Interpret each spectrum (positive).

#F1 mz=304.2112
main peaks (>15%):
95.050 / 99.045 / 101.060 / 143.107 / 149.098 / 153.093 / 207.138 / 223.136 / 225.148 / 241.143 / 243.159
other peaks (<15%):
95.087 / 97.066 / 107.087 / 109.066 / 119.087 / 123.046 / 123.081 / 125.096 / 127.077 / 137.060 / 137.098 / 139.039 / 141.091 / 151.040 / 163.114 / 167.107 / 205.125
Likely formula C15H26O5 ([M+NH4]+, ion C15H30NO5+). This scan alone may not settle the call. Observed at 2.1 min.
Annotated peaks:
- m/z 243.159 C13H23O4+ (loss of C2H7NO)
- m/z 241.143 C13H21O4+ (loss of C2H9NO)
- m/z 225.148 C13H21O3+ (loss of C2H9NO2)
- m/z 207.138 C13H19O2+ (loss of C2H11NO3)
- m/z 167.107 C10H15O2+ (loss of C5H15NO3)
- m/z 151.040 C8H7O3+ (loss of C7H23NO2)
- m/z 143.107 C8H15O2+ (loss of C7H15NO3)
- m/z 141.091 C8H13O2+ (loss of C7H17NO3)
- m/z 139.039 C7H7O3+ (loss of C8H23NO2)
- m/z 137.060 C8H9O2+ (loss of C7H21NO3)
- m/z 125.096 C8H13O+ (loss of C7H17NO4)
- m/z 123.081 C8H11O+ (loss of C7H19NO4)
- m/z 101.060 C5H9O2+
- m/z 99.045 C5H7O2+
- m/z 95.050 C6H7O+

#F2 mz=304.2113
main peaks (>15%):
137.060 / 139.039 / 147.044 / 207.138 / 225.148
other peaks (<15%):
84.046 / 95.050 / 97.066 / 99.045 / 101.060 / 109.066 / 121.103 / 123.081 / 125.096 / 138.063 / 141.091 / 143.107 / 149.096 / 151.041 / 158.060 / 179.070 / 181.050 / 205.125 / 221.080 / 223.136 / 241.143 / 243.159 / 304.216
Likely formula C15H26O5 ([M+NH4]+, ion C15H30NO5+). This scan alone may not settle the call. Observed at 2.2 min.
Annotated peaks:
- m/z 243.159 C13H23O4+ (loss of C2H7NO)
- m/z 241.143 C13H21O4+ (loss of C2H9NO)
- m/z 225.148 C13H21O3+ (loss of C2H9NO2)
- m/z 207.138 C13H19O2+ (loss of C2H11NO3)
- m/z 149.096 C10H13O+ (loss of C5H17NO4)
- m/z 147.044 C9H7O2+ (loss of C6H23NO3)
- m/z 143.107 C8H15O2+ (loss of C7H15NO3)
- m/z 141.091 C8H13O2+ (loss of C7H17NO3)
- m/z 139.039 C7H7O3+ (loss of C8H23NO2)
- m/z 137.060 C8H9O2+ (loss of C7H21NO3)
- m/z 125.096 C8H13O+ (loss of C7H17NO4)
- m/z 123.081 C8H11O+ (loss of C7H19NO4)
- m/z 101.060 C5H9O2+
- m/z 99.045 C5H7O2+
- m/z 95.050 C6H7O+

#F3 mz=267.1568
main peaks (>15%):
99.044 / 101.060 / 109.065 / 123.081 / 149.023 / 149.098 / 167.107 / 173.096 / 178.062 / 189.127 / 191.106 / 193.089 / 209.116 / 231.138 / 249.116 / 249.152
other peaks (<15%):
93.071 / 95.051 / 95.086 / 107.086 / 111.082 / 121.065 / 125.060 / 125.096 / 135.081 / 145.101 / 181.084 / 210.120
Fragments with one fitting formula: 125.096 C8H13O+, 101.060 C5H9O2+, 99.044 C5H7O2+, 95.086 C7H11+. Observed at 2.1 min.

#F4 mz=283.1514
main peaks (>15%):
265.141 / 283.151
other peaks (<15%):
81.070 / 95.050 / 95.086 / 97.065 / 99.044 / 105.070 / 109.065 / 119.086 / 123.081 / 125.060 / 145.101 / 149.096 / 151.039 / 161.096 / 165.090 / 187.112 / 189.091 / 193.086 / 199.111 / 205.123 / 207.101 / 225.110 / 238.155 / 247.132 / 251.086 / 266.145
Likely formula C13H24O5 ([M+Na]+, ion C13H24NaO5+). Observed at 2.1 min.
Annotated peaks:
- m/z 283.151 precursor
- m/z 265.141 C13H22NaO4+ (loss of H2O)
- m/z 225.110 C10H18NaO4+ (loss of C3H6O)
- m/z 125.060 C7H9O2+ (loss of C6H15NaO3)
- m/z 123.081 C8H11O+ (loss of C5H13NaO4)
- m/z 109.065 C7H9O+ (loss of C6H15NaO4)
- m/z 99.044 C5H7O2+ (loss of C8H17NaO3)
- m/z 95.050 C6H7O+ (loss of C7H17NaO4)

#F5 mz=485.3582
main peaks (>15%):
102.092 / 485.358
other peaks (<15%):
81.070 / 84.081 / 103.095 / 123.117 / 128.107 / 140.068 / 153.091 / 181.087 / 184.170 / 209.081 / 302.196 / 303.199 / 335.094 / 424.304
Likely CC1(C)CC(OC(=O)CCC(=O)OC2CC(C)(C)N(CCO)C(C)(C)C2)CC(C)(C)N1CCO (C26H48N2O6, [M+H]+). Observed at 2.1 min.
Possible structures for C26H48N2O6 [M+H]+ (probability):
- CC1(C)CC(OC(=O)CCC(=O)OC2CC(C)(C)N(CCO)C(C)(C)C2)CC(C)(C)N1CCO 72%
- CCON1C(C)(C)CC(OC(=O)CCC(=O)OC2CC(C)(C)N(OCC)C(C)(C)C2)CC1(C)C 4%
- none of these 24%
Annotated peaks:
- m/z 485.358 precursor
- m/z 302.196 C15H28NO5+ from *OC(=O)CCC(=O)OC1CC(C)(C)N(CCO)C(C)(C)C1
- m/z 184.170 C11H22NO+ from *C1CC(C)(C)N(CCO)C(C)(C)C1
- m/z 128.107 C7H14NO+
- m/z 123.117 C9H15+
- m/z 102.092 C5H12NO+

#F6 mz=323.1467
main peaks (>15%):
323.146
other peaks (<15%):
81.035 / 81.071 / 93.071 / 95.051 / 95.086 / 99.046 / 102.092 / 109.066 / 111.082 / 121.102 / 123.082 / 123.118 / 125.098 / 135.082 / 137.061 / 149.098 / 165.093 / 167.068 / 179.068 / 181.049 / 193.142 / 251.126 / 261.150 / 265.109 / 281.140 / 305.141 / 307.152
Composition C15H24NaO6+; not identified further. This scan alone may not settle the call. Observed at 2.1 min.

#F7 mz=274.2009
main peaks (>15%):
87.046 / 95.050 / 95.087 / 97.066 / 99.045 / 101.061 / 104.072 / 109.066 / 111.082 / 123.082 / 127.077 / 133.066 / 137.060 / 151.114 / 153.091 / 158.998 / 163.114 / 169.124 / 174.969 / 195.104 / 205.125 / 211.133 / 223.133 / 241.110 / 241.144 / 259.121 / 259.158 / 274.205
Tentative composition C14H28NO4+. This scan alone may not settle the call. Some main peaks are unassigned, so the spectrum may be mixed. Observed at 2.0 min.

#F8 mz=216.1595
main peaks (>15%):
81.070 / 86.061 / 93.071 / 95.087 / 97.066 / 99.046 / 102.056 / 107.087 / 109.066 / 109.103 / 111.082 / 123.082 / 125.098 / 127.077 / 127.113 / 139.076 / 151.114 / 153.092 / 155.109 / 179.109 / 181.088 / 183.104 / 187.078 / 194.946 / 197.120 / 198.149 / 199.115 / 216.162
Composition C11H22NO3+; not identified further. Some main peaks are unassigned, so the spectrum may be mixed. Observed at 2.1 min.

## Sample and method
Listed for the study as a whole: Homo sapiens, environmental samples
MS platform: Orbitrap (Q-Exactive)
Study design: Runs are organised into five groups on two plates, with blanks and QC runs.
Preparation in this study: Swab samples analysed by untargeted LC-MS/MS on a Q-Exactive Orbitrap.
This injection: material: swab
Repository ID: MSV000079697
